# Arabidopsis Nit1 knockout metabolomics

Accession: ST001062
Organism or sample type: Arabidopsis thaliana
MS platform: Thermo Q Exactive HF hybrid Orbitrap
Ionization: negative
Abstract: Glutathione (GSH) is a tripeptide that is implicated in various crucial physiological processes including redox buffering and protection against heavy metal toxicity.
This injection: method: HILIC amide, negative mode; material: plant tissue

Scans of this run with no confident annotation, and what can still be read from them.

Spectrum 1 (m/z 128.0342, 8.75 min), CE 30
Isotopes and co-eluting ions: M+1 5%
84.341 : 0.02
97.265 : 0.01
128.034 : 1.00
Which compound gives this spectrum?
Composition C5H6NO3-; not identified further. Another ion of the same compound would help confirm this.

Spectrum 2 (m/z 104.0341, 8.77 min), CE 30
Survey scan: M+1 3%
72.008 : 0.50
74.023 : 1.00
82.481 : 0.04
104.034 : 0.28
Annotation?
C3H6NO3-; most likely C3H7NO3 as [M-H]-. No structure assigned. This scan alone may not settle the call.
Fragment ions: 72.008 C2H2NO2- loss of CH4O; 74.023 C2H4NO2- loss of CH2O; 104.034 C3H6NO3- (precursor)
Candidates for C3H7NO3 [M-H]-, with the chance of each: SERINE, NC(CO)C(=O)O: 0.13; 2,3-dihydroxypropanamide, NC(=O)C(O)CO: 0.03; none of these: 0.84

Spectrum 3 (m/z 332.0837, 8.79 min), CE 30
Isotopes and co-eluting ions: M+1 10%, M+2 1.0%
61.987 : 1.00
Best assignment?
Composition C9H18NO12-; not identified further. This scan alone may not settle the call.

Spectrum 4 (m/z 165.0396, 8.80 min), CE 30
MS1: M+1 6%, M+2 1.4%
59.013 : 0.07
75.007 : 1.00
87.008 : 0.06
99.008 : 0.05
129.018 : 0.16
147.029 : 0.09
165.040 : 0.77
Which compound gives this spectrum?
Likely Xylonic acid, O=C(O)C(O)C(O)C(O)CO (C5H10O6, [M-H]-).
Fragment ions: 59.013 C2H3O2- acetate or sugar cross-ring ion; 75.007 C2H3O3- loss of C3H6O3; 87.008 C3H3O3- loss of C2H6O3; 99.008 C4H3O3- loss of CH6O3; 129.018 C5H5O4- loss of 2 H2O; 147.029 C5H7O5- loss of H2O; 165.040 C5H9O6- (precursor)
Candidates for C5H10O6 [M-H]-, with the chance of each: Xylonic acid, O=C(O)C(O)C(O)C(O)CO: 0.79; none of these: 0.21

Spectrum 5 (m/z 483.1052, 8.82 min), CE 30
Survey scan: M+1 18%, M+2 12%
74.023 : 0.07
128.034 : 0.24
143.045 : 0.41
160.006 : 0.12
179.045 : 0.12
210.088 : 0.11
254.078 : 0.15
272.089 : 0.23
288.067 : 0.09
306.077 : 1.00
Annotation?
Best ion formula, uncertain: C16H27N4O7S3-.
Fragment ions: 74.023 C2H4NO2-; 128.034 C5H6NO3-; 143.045 C5H7N2O3-; 160.006 C5H6NO3S-; 179.045 C8H7N2O3-
Candidates for C16H28N4O7S3 [M-H]-, with the chance of each: Sulforaphane-glutathione, C[S+]([O-])CCCCN=C(S)SCC(NC(=O)CCC(N)C(=O)O)C(=O)NCC(=O)O: 0.49; none of these: 0.51

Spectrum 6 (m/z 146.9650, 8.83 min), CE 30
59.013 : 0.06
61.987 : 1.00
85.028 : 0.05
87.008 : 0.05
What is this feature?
No formula scored well. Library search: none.

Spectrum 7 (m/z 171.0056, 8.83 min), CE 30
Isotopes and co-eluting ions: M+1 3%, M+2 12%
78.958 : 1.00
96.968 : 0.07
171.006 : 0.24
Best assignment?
Tentatively Glycerol 3-phosphate, O=P(O)(O)OCC(O)CO (C3H9O6P, [M-H]-).
Fragment ions: 78.958 O3P- loss of C3H8O3; 96.968 H2O4P- loss of C3H6O2; 171.006 C3H8O6P- (precursor)
Candidates for C3H9O6P [M-H]-, with the chance of each: Glycerol 3-phosphate, O=P(O)(O)OCC(O)CO: 0.53; Glycerol 2-phosphate, O=P(O)(O)OC(CO)CO: 0.23; none of these: 0.24

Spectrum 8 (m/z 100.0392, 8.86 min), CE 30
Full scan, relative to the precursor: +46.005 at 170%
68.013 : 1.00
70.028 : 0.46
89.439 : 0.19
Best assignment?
Best ion formula, uncertain: C4H6NO2-. Another ion of the same compound would help confirm this.
Fragment ions: 68.013 C3H2NO- loss of CH4O; 70.028 C3H4NO- loss of CH2O

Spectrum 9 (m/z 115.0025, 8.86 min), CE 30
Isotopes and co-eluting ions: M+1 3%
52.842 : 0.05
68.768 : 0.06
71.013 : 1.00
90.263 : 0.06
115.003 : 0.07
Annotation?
C4H3O4-; most likely C4H4O4 as [M-H]-. No structure assigned. This scan alone may not settle the call.
Fragment ions: 71.013 C3H3O2- loss of CO2; 115.003 C4H3O4- (precursor)
Candidates for C4H4O4 [M-H]-, with the chance of each: Fumaric acid, O=C(O)C=CC(=O)O: 0.29; 3-hydroxy-4-oxobut-2-enoic acid, O=CC(O)=CC(=O)O: 0.03; none of these: 0.68

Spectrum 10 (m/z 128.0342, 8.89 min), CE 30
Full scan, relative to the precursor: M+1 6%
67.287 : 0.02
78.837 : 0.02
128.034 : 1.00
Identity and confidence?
Composition C5H6NO3-; not identified further. This scan alone may not settle the call.

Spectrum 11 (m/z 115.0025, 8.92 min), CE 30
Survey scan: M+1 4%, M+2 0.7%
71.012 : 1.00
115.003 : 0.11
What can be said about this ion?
C4H3O4-; most likely C4H4O4 as [M-H]-. No structure assigned. This scan alone may not settle the call.
Fragment ions: 71.012 C3H3O2- loss of CO2; 115.003 C4H3O4- (precursor)
Candidates for C4H4O4 [M-H]-, with the chance of each: Fumaric acid, O=C(O)C=CC(=O)O: 0.33; 3-hydroxy-4-oxobut-2-enoic acid, O=CC(O)=CC(=O)O: 0.03; 2-methyl-3-oxooxirane-2-carboxylic acid, CC1(C(=O)O)OC1=O: 0.03; none of these: 0.61

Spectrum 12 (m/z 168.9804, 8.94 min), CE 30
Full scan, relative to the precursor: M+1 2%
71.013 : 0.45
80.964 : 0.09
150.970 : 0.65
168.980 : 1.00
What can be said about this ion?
Likely 3-sulfolactic acid, O=C(O)C(O)CS(=O)(=O)O (C3H6O6S, [M-H]-).
Fragment ions: 71.013 C3H3O2- loss of H2O4S; 80.964 HO3S- loss of C3H4O3; 150.970 C3H3O5S- loss of H2O; 168.980 C3H5O6S- (precursor)
Candidates for C3H6O6S [M-H]-, with the chance of each: 3-sulfolactic acid, O=C(O)C(O)CS(=O)(=O)O: 0.77; none of these: 0.23

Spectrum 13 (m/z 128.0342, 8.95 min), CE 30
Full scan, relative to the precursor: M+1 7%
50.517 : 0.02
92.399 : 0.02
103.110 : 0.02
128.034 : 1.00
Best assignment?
Composition C5H6NO3-; not identified further. This scan alone may not settle the call.

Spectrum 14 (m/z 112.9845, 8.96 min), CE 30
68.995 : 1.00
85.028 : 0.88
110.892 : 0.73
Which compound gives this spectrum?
Likely Trifluoroacetic acid, O=C(O)C(F)(F)F (C2HF3O2, [M-H]-).

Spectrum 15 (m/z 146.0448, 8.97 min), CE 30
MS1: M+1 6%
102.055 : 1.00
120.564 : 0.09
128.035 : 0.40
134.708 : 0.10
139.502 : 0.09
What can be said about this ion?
Best structure, with high confidence: glutamic acid, NC(CCC(=O)O)C(=O)O (C5H9NO4, [M-H]-).
Fragment ions: 102.055 C4H8NO2- loss of CO2; 128.035 C5H6NO3- loss of H2O
Candidates for C5H9NO4 [M-H]-, with the chance of each: glutamic acid, NC(CCC(=O)O)C(=O)O: 0.96; none of these: 0.04

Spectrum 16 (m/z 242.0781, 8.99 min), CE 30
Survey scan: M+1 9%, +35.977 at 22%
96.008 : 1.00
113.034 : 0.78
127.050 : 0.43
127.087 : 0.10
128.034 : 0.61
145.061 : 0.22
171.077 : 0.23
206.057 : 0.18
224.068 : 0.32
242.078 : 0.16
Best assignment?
Likely gamma-Glutamyl-beta-cyanoalanine, N#CCC(NC(=O)CCC(N)C(=O)O)C(=O)O (C9H13N3O5, [M-H]-). Likely class: Carboxylic acids and derivatives.
Fragment ions: 96.008 C4H2NO2- loss of C5H10N2O3; 113.034 C4H5N2O2- loss of C5H7NO3; 127.050 C5H7N2O2- loss of C4H5NO3; 127.087 C6H11N2O- loss of C3HNO4; 128.034 C5H6NO3- loss of C4H6N2O2; 145.061 C5H9N2O3- loss of C4H3NO2; 171.077 C7H11N2O3- loss of C2HNO2; 206.057 C9H8N3O3- loss of 2 H2O; 224.068 C9H10N3O4- loss of H2O; 242.078 C9H12N3O5- (precursor)
Candidates for C9H13N3O5 [M-H]-, with the chance of each: gamma-Glutamyl-beta-cyanoalanine, N#CCC(NC(=O)CCC(N)C(=O)O)C(=O)O: 0.81; none of these: 0.19

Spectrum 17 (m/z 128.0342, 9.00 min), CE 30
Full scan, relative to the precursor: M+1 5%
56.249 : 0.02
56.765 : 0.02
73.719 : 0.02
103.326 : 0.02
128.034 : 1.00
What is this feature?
Best ion formula, uncertain: C5H6NO3-. This scan alone may not settle the call.

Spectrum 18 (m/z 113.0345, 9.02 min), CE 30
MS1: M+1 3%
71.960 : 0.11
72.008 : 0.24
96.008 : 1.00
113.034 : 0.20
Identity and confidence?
Best ion formula, uncertain: C4H5N2O2-.
Fragment ions: 72.008 C2H2NO2- loss of C2H3N; 96.008 C4H2NO2- loss of NH3; 113.034 C4H5N2O2- (precursor)
Candidates for C4H6N2O2 [M-H]-, with the chance of each: 3-Cyanoalanine, N#CCC(N)C(=O)O: 0.34; none of these: 0.66

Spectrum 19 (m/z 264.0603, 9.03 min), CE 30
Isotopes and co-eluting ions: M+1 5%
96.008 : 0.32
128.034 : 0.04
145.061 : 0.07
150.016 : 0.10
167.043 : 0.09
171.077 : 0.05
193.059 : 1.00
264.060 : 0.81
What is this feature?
Likely gamma-Glutamyl-beta-cyanoalanine, N#CCC(NC(=O)CCC(N)C(=O)O)C(=O)O (C9H13N3O5, [M+Na-2H]-). Another ion of the same compound would help confirm this.
Fragment ions: 96.008 C4H2NO2- loss of C5H9N2NaO3; 128.034 C5H6NO3- loss of C4H5N2NaO2; 150.016 C5H5NNaO3- loss of C4H6N2O2; 171.077 C7H11N2O3- loss of C2NNaO2; 264.060 C9H11N3NaO5- (precursor)

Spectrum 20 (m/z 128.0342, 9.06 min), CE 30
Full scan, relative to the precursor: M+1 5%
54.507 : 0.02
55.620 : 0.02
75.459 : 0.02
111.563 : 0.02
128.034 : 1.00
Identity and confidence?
Best ion formula, uncertain: C5H6NO3-. This scan alone may not settle the call.

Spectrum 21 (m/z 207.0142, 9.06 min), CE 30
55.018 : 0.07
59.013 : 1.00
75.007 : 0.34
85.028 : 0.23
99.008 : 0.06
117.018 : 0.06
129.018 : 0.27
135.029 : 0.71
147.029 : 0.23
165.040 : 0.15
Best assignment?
C6H7O8-; most likely C6H8O8 as [M-H]-. No structure assigned. The spectrum may be mixed.
Fragment ions: 55.018 C3H3O- loss of C3H4O7; 59.013 C2H3O2- loss of C4H4O6; 75.007 C2H3O3- loss of C4H4O5; 85.028 C4H5O2- loss of C2H2O6; 99.008 C4H3O3- loss of C2H4O5; 117.018 C4H5O4- loss of C2H2O4; 129.018 C5H5O4- loss of CH2O4; 135.029 C4H7O5- loss of C2O3
Candidates for C6H8O8 [M-H]-, with the chance of each: 3,4-dihydroxy-2-oxalooxybutanoic acid, O=C(O)C(=O)OC(C(=O)O)C(O)CO: 0.29; none of these: 0.71

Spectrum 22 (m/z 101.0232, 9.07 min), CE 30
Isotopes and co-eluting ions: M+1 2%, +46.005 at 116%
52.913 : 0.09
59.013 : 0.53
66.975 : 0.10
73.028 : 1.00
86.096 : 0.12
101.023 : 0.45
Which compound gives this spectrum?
Best ion formula, uncertain: C4H5O3-. This scan alone may not settle the call.
Fragment ions: 59.013 C2H3O2- loss of C2H2O; 73.028 C3H5O2- loss of CO; 101.023 C4H5O3- (precursor)

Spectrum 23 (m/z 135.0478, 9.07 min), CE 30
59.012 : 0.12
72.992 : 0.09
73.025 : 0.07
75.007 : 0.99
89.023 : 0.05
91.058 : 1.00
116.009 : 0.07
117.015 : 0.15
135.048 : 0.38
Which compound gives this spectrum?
Neutral losses: CO2 to 91.058. Low-mass fragments fit 59.012 C2H3O2-. No formula scored well. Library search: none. The spectrum may be mixed.

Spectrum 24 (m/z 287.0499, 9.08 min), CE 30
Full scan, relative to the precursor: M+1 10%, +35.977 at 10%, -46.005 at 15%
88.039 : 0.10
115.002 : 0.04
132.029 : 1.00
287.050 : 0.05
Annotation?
Low-mass fragments fit 88.039 C3H6NO2-. Tentative formulas, best first: C10H11N2O8- 0.36. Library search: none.

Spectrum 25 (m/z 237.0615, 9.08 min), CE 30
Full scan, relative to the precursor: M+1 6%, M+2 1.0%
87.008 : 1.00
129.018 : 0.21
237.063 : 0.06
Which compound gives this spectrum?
Tentatively O=C(O)C(=O)CC(O)C(O)C(O)C(O)CO (C8H14O8, [M-H]-).
Fragment ions: 87.008 C3H3O3- loss of C5H10O5; 129.018 C5H5O4- loss of C3H8O4
Candidates for C8H14O8 [M-H]-, with the chance of each: O=C(O)C(=O)CC(O)C(O)C(O)C(O)CO: 0.52; 3-Deoxy-manno-oct-2-ulosonic acid, O=C(O)C1(O)CC(O)C(O)C(C(O)CO)O1: 0.26; none of these: 0.22

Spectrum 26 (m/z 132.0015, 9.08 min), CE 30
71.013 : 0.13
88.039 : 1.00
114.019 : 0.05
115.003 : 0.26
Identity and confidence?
No formula scored well. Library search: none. The spectrum may be mixed.

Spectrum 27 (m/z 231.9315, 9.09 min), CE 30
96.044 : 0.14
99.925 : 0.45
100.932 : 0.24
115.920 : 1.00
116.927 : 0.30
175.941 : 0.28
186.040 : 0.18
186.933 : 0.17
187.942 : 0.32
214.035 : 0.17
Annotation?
Likely inorganic or metal-containing ion.

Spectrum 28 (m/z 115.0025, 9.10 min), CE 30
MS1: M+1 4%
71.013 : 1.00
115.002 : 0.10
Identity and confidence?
C4H3O4-; most likely C4H4O4 as [M-H]-. No structure assigned. This scan alone may not settle the call.
Fragment ions: 71.013 C3H3O2- loss of CO2; 115.002 C4H3O4- (precursor)
Candidates for C4H4O4 [M-H]-, with the chance of each: Fumaric acid, O=C(O)C=CC(=O)O: 0.33; 3-hydroxy-4-oxobut-2-enoic acid, O=CC(O)=CC(=O)O: 0.03; none of these: 0.64

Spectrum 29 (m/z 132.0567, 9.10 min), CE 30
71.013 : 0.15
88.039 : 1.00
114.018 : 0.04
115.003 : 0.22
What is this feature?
Best ion formula, uncertain: C7H6N3-. Much of the strong signal is not assigned to this ion. The spectrum may be mixed.

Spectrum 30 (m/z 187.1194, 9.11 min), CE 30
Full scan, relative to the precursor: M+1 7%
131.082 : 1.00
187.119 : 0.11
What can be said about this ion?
Likely Targinine, CNC(=N)NCCCC(N)C(=O)O (C7H16N4O2, [M-H]-). Likely class: Carboxylic acids and derivatives.
Fragment ions: 131.082 C5H11N2O2- loss of C2H4N2; 187.119 C7H15N4O2- (precursor)
Candidates for C7H16N4O2 [M-H]-, with the chance of each: Targinine, CNC(=N)NCCCC(N)C(=O)O: 0.86; none of these: 0.14

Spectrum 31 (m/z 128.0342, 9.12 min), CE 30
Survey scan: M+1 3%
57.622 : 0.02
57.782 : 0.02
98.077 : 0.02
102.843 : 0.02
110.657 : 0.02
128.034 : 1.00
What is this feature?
Composition C5H6NO3-; not identified further. This scan alone may not settle the call.

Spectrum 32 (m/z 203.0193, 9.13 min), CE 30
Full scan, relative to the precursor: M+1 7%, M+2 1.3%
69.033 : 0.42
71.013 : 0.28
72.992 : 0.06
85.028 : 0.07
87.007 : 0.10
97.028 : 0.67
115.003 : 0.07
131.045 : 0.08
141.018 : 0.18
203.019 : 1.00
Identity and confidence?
Tentatively Daucic acid, O=C(O)C1=CC(O)C(O)C(C(=O)O)O1 (C7H8O7, [M-H]-).
Fragment ions: 69.033 C4H5O- loss of C3H2O6; 71.013 C3H3O2- loss of C4H4O5; 72.992 C2HO3- loss of C5H6O4; 85.028 C4H5O2- loss of C3H2O5; 87.007 C3H3O3- loss of C4H4O4; 97.028 C5H5O2- loss of C2H2O5; 115.003 C4H3O4- loss of C3H4O3; 141.018 C6H5O4- loss of CH2O3; 203.019 C7H7O7- (precursor)
Candidates for C7H8O7 [M-H]-, with the chance of each: Daucic acid, O=C(O)C1=CC(O)C(O)C(C(=O)O)O1: 0.62; O=C(O)CC(O)C1OC(=O)C(O)=C1O: 0.04; none of these: 0.34

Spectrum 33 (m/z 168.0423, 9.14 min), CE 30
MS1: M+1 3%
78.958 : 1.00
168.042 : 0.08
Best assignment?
C4H11NO4P-; most likely C4H12NO4P as [M-H]-. No structure assigned. This scan alone may not settle the call.
Fragment ions: 78.958 O3P- loss of C4H11NO; 168.042 C4H11NO4P- (precursor)
Candidates for C4H12NO4P [M-H]-, with the chance of each: Demanyl phosphate, CN(C)CCOP(=O)(O)O: 0.42; 2-(ethylamino)ethyl dihydrogen phosphate, CCNCCOP(=O)(O)O: 0.08; (2-amino-2-methylpropyl) dihydrogen phosphate, CC(C)(N)COP(=O)(O)O: 0.03; none of these: 0.47

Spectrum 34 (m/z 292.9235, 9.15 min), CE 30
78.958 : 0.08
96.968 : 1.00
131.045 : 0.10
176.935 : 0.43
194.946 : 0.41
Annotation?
Likely inorganic or metal-containing ion.
